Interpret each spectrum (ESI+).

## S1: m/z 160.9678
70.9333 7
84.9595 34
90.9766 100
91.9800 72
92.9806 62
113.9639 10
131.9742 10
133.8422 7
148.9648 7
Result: Likely inorganic or metal-containing ion. (p = 0.65). Retention 0.7 min. Collision energy 40.

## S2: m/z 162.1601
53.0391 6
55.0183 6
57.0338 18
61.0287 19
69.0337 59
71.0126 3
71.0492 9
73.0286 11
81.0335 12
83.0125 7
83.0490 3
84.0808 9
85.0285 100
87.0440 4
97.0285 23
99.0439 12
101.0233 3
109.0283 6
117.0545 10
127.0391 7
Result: Unassigned. Retention 0.7 min. Collision energy 40.

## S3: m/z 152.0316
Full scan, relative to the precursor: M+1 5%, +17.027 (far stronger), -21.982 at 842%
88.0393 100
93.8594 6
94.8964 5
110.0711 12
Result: Best ion formula, uncertain: C5H7NNaO3+. (p = 0.51). Retention 0.7 min. Collision energy 40.
Ranked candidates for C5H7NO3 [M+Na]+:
  Pyroglutamic acid, O=C1CCC(C(=O)O)N1, p=0.11
  none of these, p=0.89
Peak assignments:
  88.0393 C3H6NO2+ (C2HNaO lost)

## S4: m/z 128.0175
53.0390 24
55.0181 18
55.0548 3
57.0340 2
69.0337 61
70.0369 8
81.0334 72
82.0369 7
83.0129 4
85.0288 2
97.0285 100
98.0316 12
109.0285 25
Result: Not annotated. The spectrum may be mixed. Retention 0.7 min. Collision energy 40.

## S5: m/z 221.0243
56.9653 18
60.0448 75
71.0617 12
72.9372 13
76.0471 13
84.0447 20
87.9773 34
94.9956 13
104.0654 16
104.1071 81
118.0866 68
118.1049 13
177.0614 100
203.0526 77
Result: No annotation. The spectrum may be mixed. Retention 0.8 min. Collision energy 40.

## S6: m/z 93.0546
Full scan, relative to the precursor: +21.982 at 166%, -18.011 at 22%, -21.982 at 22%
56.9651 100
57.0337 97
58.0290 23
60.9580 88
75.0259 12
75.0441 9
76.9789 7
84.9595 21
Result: Ion C3H9O3+, likely [M+H]+ of C3H8O3; structure open. Much of the strong signal is not assigned to this ion. Retention 0.9 min. Collision energy 40.

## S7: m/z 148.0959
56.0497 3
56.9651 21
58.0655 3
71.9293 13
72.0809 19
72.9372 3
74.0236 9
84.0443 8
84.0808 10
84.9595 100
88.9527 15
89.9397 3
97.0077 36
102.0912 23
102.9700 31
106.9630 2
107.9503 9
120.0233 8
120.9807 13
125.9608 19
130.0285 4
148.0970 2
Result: Best ion formula, uncertain: C6H14NO3+. Much of the strong signal is not assigned to this ion. Retention 1.1 min. Collision energy 40.

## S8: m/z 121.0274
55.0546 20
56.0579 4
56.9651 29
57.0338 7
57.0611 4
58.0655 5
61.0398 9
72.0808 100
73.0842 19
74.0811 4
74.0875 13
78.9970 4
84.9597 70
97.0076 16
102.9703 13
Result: No confident match or formula. The spectrum may be mixed. Retention 1.1 min. Collision energy 40.

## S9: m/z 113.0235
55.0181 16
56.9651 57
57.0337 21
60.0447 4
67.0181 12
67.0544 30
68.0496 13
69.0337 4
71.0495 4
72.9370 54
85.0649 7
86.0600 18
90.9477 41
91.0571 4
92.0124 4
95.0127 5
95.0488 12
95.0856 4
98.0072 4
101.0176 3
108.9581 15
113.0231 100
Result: Best ion formula, uncertain: C5H5O3+. This spectrum alone may not be enough to confirm it. Much of the strong signal is not assigned to this ion. The spectrum may be mixed. Retention 1.2 min. Collision energy 40.

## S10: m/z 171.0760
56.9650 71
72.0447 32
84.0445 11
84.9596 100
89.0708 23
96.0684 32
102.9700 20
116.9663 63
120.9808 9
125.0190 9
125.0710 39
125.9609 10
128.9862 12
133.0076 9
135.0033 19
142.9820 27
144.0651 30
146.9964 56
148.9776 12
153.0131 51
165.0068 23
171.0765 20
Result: Best ion formula, uncertain: C7H11N2O3+. This scan alone may not settle the call. Much of the strong signal is not assigned to this ion. The spectrum may be mixed. Retention 1.2 min. Collision energy 40.

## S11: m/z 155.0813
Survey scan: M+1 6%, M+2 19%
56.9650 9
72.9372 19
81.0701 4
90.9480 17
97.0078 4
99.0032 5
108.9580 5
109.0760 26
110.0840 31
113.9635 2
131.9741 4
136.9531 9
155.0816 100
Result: Composition C7H11N2O2+; not identified further. Retention 1.3 min. Collision energy 40.

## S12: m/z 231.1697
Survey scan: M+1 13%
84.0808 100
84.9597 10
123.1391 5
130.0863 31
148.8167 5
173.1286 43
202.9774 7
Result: Tentatively Lys-C5:0, CCCCC(=O)NC(CCCCN)C(=O)O or a related isomer (C11H22N2O3, [M+H]+). This structure is predicted, not taken from a compound database. Class: Carboxylic acids and derivatives. (p = 0.72). Retention 1.3 min. Collision energy 40.
Ranked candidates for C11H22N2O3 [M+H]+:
  Lys-C5:0, CCCCC(=O)NC(CCCCN)C(=O)O (in silico), p=0.72
  6-amino-2-(3-methylbutanoylamino)hexanoic acid, CC(C)CC(=O)NC(CCCCN)C(=O)O, p=0.04
  none of these, p=0.24
Peak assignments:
  173.1286 C8H17N2O2+ (C3H6O lost)
  130.0863 C6H12NO2+
  84.0808 C5H10N+

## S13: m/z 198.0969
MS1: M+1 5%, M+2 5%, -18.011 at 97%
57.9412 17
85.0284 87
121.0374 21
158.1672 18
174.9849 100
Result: Best ion formula, uncertain: C6H16NO6+. Much of the strong signal is not assigned to this ion. Retention 1.6 min. Collision energy 40.

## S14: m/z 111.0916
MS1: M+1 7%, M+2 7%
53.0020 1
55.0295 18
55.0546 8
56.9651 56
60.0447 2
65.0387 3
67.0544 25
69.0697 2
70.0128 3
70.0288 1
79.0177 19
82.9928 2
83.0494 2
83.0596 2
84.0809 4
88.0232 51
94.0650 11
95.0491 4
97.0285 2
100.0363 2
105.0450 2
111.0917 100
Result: Best ion formula, uncertain: C6H11N2+. Retention 1.7 min. Collision energy 40.

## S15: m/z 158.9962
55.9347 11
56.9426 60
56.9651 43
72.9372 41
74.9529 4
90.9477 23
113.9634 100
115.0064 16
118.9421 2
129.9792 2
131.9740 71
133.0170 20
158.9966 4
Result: Likely inorganic or metal-containing ion. (p = 0.80) The spectrum may be mixed. Retention 2.0 min. Collision energy 40.

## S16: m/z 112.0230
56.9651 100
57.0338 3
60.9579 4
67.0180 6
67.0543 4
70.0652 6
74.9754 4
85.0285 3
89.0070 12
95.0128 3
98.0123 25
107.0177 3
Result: Unassigned. Retention 2.0 min. Collision energy 40.

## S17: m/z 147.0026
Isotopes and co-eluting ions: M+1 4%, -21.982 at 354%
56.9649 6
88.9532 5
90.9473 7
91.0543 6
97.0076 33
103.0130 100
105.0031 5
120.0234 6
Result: Neutral losses: CO2 to 103.0130. Retention 2.0 min. Collision energy 40.

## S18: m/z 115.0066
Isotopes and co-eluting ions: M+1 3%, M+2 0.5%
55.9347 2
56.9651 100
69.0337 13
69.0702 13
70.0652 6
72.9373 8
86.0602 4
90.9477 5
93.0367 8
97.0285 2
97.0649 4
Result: No annotation. Retention 2.0 min. Collision energy 40.

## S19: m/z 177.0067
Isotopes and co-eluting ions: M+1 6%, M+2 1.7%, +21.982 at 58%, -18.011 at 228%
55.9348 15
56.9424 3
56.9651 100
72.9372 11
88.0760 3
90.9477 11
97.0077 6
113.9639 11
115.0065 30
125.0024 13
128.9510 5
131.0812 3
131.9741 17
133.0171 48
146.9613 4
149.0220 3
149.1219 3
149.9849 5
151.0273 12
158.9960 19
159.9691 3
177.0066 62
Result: Neutral losses: H2O to 158.9960, CO2 to 133.0171. Retention 2.0 min. Collision energy 40.

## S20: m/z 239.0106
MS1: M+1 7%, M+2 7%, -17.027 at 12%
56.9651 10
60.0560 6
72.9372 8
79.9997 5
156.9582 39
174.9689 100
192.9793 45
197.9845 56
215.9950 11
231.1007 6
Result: Likely inorganic or metal-containing ion. (p = 0.80). Retention 2.0 min. Collision energy 40.

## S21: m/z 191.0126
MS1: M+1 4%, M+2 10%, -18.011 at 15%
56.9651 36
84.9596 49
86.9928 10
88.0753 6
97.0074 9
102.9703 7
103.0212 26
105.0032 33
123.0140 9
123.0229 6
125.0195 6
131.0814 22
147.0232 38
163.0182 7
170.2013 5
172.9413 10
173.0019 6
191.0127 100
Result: Neutral losses: H2O to 173.0019, CO to 163.0182, CO2 to 147.0232. Retention 2.0 min. Collision energy 40.

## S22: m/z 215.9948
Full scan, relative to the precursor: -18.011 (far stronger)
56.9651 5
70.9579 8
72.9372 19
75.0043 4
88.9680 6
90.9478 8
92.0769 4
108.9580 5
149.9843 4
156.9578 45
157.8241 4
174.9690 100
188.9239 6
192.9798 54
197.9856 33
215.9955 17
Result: Likely inorganic or metal-containing ion. (p = 0.65). Retention 2.0 min. Collision energy 40.

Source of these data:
Organism: Canis lupus familiaris
MS platform: Thermo Q Exactive Orbitrap
Material: serum
Run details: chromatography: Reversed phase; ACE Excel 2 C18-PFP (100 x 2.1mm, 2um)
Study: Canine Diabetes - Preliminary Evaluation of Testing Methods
